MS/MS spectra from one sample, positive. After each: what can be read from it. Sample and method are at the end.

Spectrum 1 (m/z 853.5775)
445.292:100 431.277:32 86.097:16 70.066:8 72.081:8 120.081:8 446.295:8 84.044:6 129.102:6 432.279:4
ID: By mass alone: 120.081 C8H10N+, 86.097 C5H12N+, 84.044 C4H6NO+, 72.081 C4H10N+, 70.066 C4H8N+. Often a marker: 86.097 (leucine or isoleucine immonium); isomers are possible. Elutes at 335 s.

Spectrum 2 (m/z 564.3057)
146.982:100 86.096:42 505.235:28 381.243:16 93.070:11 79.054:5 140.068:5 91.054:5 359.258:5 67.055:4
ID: Probably LPC 20:5, C28H48NO7P, as [M+Na]+. Elutes at 335 s.
Peaks: 67.055: C5H7+; 79.054: C6H7+; 86.096: C5H12N+; 91.054: C7H7+; 93.070: C7H9+; 140.068: C5H11NNaO2+; 146.982: C2H5NaO4P+; 359.258: C23H35O3+; 381.243: C25H33O3+

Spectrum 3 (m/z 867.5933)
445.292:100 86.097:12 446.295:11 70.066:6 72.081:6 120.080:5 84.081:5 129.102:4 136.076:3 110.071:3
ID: By mass alone: 120.080 C8H10N+, 86.097 C5H12N+, 84.081 C5H10N+, 72.081 C4H10N+, 70.066 C4H8N+. Elutes at 336 s.

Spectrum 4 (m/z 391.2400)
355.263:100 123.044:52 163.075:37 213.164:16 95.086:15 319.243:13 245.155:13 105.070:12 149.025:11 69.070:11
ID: Losses from the precursor: HCl to 355.263. By mass alone: 123.044 C7H7O2+, 105.070 C8H9+, 95.086 C7H11+, 69.070 C5H9+. Elutes at 336 s.

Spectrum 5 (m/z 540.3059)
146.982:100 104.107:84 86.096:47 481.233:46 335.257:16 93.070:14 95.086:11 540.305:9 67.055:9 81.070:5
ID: A weak lead: LPC 18:3, C26H48NO7P, [M+Na]+. Elutes at 337 s.
Peaks: 67.055: C5H7+; 81.070: C6H9+; 86.096: C5H12N+; 93.070: C7H9+; 95.086: C7H11+; 104.107: C5H14NO+; 146.982: C2H5NaO4P+; 335.257: C21H35O3+; 481.233: C23H39NaO7P+ (C3H9N lost); 540.305: C26H48NNaO7P+ precursor

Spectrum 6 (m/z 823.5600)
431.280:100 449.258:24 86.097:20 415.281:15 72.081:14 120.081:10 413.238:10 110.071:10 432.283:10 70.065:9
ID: By mass alone: 120.081 C8H10N+, 110.071 C5H8N3+, 86.097 C5H12N+, 72.081 C4H10N+, 70.065 C4H8N+. Often a marker: 86.097 (leucine or isoleucine immonium); isomers are possible. Elutes at 338 s.

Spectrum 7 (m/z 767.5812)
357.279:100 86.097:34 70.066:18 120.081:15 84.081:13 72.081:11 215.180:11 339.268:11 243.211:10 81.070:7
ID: By mass alone: 120.081 C8H10N+, 86.097 C5H12N+, 84.081 C5H10N+, 81.070 C6H9+, 72.081 C4H10N+, 70.066 C4H8N+. Often a marker: 120.081 (phenylalanine immonium), 86.097 (leucine or isoleucine immonium), 70.066 (proline immonium); isomers are possible. Elutes at 339 s.

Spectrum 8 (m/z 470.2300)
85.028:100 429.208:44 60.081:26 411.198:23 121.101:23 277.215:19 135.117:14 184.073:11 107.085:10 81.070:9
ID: By mass alone: 135.117 C10H15+, 121.101 C9H13+, 107.085 C8H11+, 85.028 C4H5O2+, 81.070 C6H9+, 60.081 C3H10N+. Often a marker: 85.028 (the acylcarnitine marker); isomers are possible. Elutes at 340 s.

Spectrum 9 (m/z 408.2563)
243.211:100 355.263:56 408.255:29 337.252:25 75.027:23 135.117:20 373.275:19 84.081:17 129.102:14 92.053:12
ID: Tentative composition C23H38NO3S+. Elutes at 340 s.
Candidates for C23H37NO3S [M+H]+, with the chance of each: CSCCNC(=O)C1CC23CCC4C(C)(C(=O)O)CCCC4(C)C2CCC1C3 (in silico): 11%; something else: 89%
Peaks: 75.027: C3H7S+; 84.081: C5H10N+; 92.053: C3H10NS+; 135.117: C10H15+; 243.211: C18H27+; 408.255: C23H38NO3S+ precursor

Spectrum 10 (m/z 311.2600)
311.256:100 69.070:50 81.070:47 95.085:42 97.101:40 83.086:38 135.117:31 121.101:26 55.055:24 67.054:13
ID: By mass alone: 135.117 C10H15+, 97.101 C7H13+, 95.085 C7H11+, 83.086 C6H11+, 81.070 C6H9+, 69.070 C5H9+, 67.054 C5H7+, 55.055 C4H7+. Elutes at 341 s.

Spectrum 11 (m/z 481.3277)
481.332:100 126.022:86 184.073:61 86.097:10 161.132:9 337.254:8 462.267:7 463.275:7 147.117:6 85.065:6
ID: By mass alone: 161.132 C12H17+, 147.117 C11H15+, 86.097 C5H12N+, 85.065 C5H9O+. Elutes at 343 s.

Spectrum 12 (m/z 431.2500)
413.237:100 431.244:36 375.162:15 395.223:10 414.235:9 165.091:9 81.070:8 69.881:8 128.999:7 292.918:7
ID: Tentative composition C28H32FN2O+. This scan alone may not settle the call. Elutes at 344 s.
Peaks: 81.070: C6H9+; 395.223: C28H29NO+•; 413.237: C28H30FN2+ (H2O lost)

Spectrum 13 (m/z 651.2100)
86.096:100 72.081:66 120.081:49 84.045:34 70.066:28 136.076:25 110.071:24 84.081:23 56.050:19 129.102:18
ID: By mass alone: 136.076 C8H10NO+, 120.081 C8H10N+, 110.071 C5H8N3+, 86.096 C5H12N+, 84.081 C5H10N+, 84.045 C4H6NO+, 72.081 C4H10N+, 70.066 C4H8N+, 56.050 C3H6N+. Often a marker: 136.076 (tyrosine immonium), 120.081 (phenylalanine immonium), 110.071 (histidine immonium); isomers are possible. Elutes at 344 s.

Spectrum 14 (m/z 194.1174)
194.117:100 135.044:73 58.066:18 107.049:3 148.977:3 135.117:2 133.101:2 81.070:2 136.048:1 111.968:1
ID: [M]+ of C11H16NO2; best candidate, uncertain: (4-carboxyphenyl)methyl-trimethylazanium, C[N+](C)(C)Cc1ccc(C(=O)O)cc1. Elutes at 344 s.
Candidates for C11H16NO2 [M]+, with the chance of each: (4-carboxyphenyl)methyl-trimethylazanium, C[N+](C)(C)Cc1ccc(C(=O)O)cc1: 57%; (3-carboxyphenyl)methyl-trimethylazanium, C[N+](C)(C)Cc1cccc(C(=O)O)c1: 6%; something else: 37%
Peaks: 58.066: C3H8N+; 135.044: C8H7O2+ (C3H9N lost); 194.117: C11H16NO2+ precursor

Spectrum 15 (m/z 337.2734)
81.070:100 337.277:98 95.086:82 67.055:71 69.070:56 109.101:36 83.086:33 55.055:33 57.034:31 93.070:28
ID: Formula candidates: C21H37O3+ (88% of fragment height). Under C21H37O3+: peaks explained: 109.101 C8H13+, 95.086 C7H11+, 93.070 C7H9+, 83.086 C6H11+, 81.070 C6H9+, 69.070 C5H9+, 67.055 C5H7+, 57.034 C3H5O+, 55.055 C4H7+. Elutes at 345 s.

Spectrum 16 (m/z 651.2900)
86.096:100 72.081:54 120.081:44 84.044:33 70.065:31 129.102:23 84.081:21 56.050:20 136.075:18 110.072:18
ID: By mass alone: 120.081 C8H10N+, 86.096 C5H12N+, 84.081 C5H10N+, 84.044 C4H6NO+, 72.081 C4H10N+, 70.065 C4H8N+, 56.050 C3H6N+. Often a marker: 120.081 (phenylalanine immonium), 86.096 (leucine or isoleucine immonium), 84.081 (lysine or pipecolate immonium); isomers are possible. Elutes at 346 s.

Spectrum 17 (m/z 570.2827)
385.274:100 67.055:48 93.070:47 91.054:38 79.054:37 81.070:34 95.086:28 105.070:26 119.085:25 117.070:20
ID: Probably LPS 22:6, C28H44NO9P, as [M+H]+. Elutes at 347 s.
Peaks: 67.055: C5H7+; 79.054: C6H7+; 81.070: C6H9+; 91.054: C7H7+; 93.070: C7H9+; 95.086: C7H11+; 105.070: C8H9+; 117.070: C9H9+; 119.085: C9H11+; 385.274: C25H37O3+

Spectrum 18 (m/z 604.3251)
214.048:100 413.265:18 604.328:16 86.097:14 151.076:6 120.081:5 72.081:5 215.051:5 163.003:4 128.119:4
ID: Likely formula C34H47NO7 ([M+Na]+, ion C34H47NNaO7+). Elutes at 347 s.
Candidates for C34H47NO7 [M+Na]+, with the chance of each: CC(CCC(=O)O)C1CCC2C3C(O)CC4CC(OC(=O)CC5C(=O)Nc6ccccc65)CCC4(C)C3CC(O)C12C (in silico): 17%; something else: 83%
Peaks: 72.081: C4H10N+; 86.097: C5H12N+; 120.081: C8H10N+; 151.076: C9H11O2+; 214.048: C10H9NNaO3+; 413.265: C24H38NaO4+; 604.328: C34H47NNaO7+ precursor

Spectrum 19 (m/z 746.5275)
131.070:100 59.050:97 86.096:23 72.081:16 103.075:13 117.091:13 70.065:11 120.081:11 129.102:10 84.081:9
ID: Tentative composition C36H76NO14+. Elutes at 348 s.
Peaks: 59.050: C3H7O+; 103.075: C5H11O2+; 117.091: C6H13O2+; 131.070: C6H11O3+

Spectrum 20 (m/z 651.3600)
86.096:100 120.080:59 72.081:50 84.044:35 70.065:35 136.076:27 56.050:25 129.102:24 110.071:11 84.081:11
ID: By mass alone: 136.076 C8H10NO+, 120.080 C8H10N+, 110.071 C5H8N3+, 86.096 C5H12N+, 84.081 C5H10N+, 84.044 C4H6NO+, 72.081 C4H10N+, 70.065 C4H8N+, 56.050 C3H6N+. Often a marker: 136.076 (tyrosine immonium), 120.080 (phenylalanine immonium), 86.096 (leucine or isoleucine immonium); isomers are possible. Elutes at 348 s.

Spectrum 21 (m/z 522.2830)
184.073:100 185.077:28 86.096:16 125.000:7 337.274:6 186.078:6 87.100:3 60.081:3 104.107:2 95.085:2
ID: Probably LPS 18:2, C24H44NO9P, as [M+H]+. This scan alone may not settle the call. Elutes at 349 s.
Peaks: 86.096: C5H12N+; 125.000: C2H6O4P+; 184.073: C5H15NO4P+; 337.274: C21H37O3+

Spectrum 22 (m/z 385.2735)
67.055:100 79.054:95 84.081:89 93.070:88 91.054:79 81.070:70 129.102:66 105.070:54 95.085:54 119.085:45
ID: By mass alone: 119.085 C9H11+, 105.070 C8H9+, 95.085 C7H11+, 93.070 C7H9+, 91.054 C7H7+, 84.081 C5H10N+, 81.070 C6H9+, 79.054 C6H7+, 67.055 C5H7+. Often a marker: 91.054 (benzyl or tropylium), 84.081 (lysine or pipecolate immonium); isomers are possible. Elutes at 349 s.

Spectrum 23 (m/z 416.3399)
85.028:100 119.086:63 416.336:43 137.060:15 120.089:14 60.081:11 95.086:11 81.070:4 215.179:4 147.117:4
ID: By mass alone: 119.086 C9H11+, 95.086 C7H11+, 85.028 C4H5O2+, 60.081 C3H10N+. Often a marker: 85.028 (the acylcarnitine marker); isomers are possible. Elutes at 350 s.

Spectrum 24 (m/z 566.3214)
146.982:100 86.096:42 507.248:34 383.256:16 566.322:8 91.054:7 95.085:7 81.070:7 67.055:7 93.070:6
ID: Likely formula C28H50NO7P ([M+Na]+, ion C28H50NNaO7P+). Likely class: Glycerophospholipids. Elutes at 352 s.
Peaks: 67.055: C5H7+; 81.070: C6H9+; 86.096: C5H12N+; 91.054: C7H7+; 93.070: C7H9+; 95.085: C7H11+; 146.982: C2H5NaO4P+; 507.248: C25H41NaO7P+ (C3H9N lost); 566.322: C28H50NNaO7P+ precursor

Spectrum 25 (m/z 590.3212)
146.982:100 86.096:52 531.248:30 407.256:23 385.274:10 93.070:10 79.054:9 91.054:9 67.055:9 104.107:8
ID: A weak lead: LPC 22:6, C30H50NO7P, [M+Na]+. Elutes at 353 s.
Peaks: 67.055: C5H7+; 79.054: C6H7+; 86.096: C5H12N+; 91.054: C7H7+; 93.070: C7H9+; 104.107: C5H14NO+; 146.982: C2H5NaO4P+; 385.274: C25H37O3+; 531.248: C27H41NaO7P+ (C3H9N lost)

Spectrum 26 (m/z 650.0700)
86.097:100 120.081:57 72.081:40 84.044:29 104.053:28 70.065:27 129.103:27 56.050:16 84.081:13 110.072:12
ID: By mass alone: 120.081 C8H10N+, 86.097 C5H12N+, 84.081 C5H10N+, 84.044 C4H6NO+, 72.081 C4H10N+, 70.065 C4H8N+, 56.050 C3H6N+. Often a marker: 120.081 (phenylalanine immonium), 86.097 (leucine or isoleucine immonium), 84.044 (glutamate or glutamine fragment); isomers are possible. Elutes at 354 s.

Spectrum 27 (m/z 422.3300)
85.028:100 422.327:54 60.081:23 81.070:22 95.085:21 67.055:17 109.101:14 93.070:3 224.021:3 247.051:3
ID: Formula candidates: C22H48NO4S+ (75% of fragment height). By mass alone: 109.101 C8H13+, 95.085 C7H11+, 85.028 C4H5O2+, 81.070 C6H9+, 67.055 C5H7+, 60.081 C3H10N+. Often a marker: 85.028 (the acylcarnitine marker); isomers are possible. Elutes at 356 s.

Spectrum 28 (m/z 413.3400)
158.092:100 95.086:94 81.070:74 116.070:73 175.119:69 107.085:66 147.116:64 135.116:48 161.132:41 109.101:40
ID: By mass alone: 161.132 C12H17+, 158.092 C6H12N3O2+, 147.116 C11H15+, 116.070 C5H10NO2+, 109.101 C8H13+, 107.085 C8H11+, 95.086 C7H11+, 81.070 C6H9+. Elutes at 356 s.

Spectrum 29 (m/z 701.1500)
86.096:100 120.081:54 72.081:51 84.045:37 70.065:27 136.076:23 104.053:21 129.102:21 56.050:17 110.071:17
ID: By mass alone: 136.076 C8H10NO+, 120.081 C8H10N+, 86.096 C5H12N+, 84.045 C4H6NO+, 72.081 C4H10N+, 70.065 C4H8N+, 56.050 C3H6N+. Often a marker: 136.076 (tyrosine immonium), 120.081 (phenylalanine immonium), 86.096 (leucine or isoleucine immonium); isomers are possible. Elutes at 357 s.

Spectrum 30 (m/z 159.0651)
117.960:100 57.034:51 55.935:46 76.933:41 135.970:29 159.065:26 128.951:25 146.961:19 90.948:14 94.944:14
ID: Likely formula C7H10O4 ([M+H]+, ion C7H11O4+). Some main peaks are unassigned, so the spectrum may be mixed. Elutes at 361 s.

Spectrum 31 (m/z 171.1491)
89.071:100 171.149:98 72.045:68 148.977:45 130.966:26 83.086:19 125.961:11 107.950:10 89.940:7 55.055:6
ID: [M+H]+ of C9H18N2O; a weak lead is 3-Cyclohexyl-1,1-dimethylurea, CN(C)C(=O)NC1CCCCC1 or something close to it. Elutes at 361 s.
Candidates for C9H18N2O [M+H]+, with the chance of each: 3-Cyclohexyl-1,1-dimethylurea, CN(C)C(=O)NC1CCCCC1: 35%; something else: 65%
Peaks: 55.055: C4H7+; 72.045: C3H6NO+ (C6H13N lost); 83.086: C6H11+ (C3H8N2O lost); 89.071: C3H9N2O+ (C6H10 lost); 171.149: C9H19N2O+ precursor

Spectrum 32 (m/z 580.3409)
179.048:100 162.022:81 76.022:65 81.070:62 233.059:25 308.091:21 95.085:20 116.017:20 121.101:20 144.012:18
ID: Tentative composition C30H50N3O6S+. Likely class: Carboxylic acids and derivatives. Elutes at 362 s.
Peaks: 76.022: C2H6NS+; 81.070: C6H9+; 95.085: C7H11+; 116.017: C4H6NOS+; 121.101: C9H13+; 144.012: C5H6NO2S+; 162.022: C5H8NO3S+

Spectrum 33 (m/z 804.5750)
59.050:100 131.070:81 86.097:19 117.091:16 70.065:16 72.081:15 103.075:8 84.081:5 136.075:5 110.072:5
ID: By mass alone: 131.070 C6H11O3+, 117.091 C6H13O2+, 103.075 C5H11O2+, 86.097 C5H12N+, 84.081 C5H10N+, 72.081 C4H10N+, 70.065 C4H8N+, 59.050 C3H7O+. Often a marker: 86.097 (leucine or isoleucine immonium), 70.065 (proline immonium); isomers are possible. Elutes at 363 s.

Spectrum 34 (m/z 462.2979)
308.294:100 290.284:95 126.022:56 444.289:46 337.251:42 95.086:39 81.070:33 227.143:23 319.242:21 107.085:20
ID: Tentative composition C23H45NO6P+. Likely class: Glycerophospholipids. Elutes at 364 s.
Peaks: 81.070: C6H9+; 95.086: C7H11+; 107.085: C8H11+; 227.143: C16H19O+; 290.284: C20H36N+; 308.294: C20H38NO+; 337.251: C17H38O4P+; 444.289: C23H43NO5P+ (H2O lost)

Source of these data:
Source: Mus musculus
Acquired on: Q Exactive
Study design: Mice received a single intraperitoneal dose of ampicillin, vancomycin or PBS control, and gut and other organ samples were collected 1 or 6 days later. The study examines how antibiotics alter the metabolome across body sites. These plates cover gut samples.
Material: jejunum
Extract: methanol-water (1:1)
Method: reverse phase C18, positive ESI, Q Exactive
Data set: ABX 3D Mouse Plates 1-16
